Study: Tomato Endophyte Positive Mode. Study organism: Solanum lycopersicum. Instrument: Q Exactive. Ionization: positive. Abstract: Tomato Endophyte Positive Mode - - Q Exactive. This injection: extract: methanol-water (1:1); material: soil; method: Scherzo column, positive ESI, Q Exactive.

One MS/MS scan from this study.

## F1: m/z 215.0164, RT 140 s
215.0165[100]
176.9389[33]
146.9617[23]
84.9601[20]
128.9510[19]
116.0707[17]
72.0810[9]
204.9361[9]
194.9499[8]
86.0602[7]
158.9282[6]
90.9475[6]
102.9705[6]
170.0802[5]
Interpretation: Reads as inorganic or metal-containing ion.
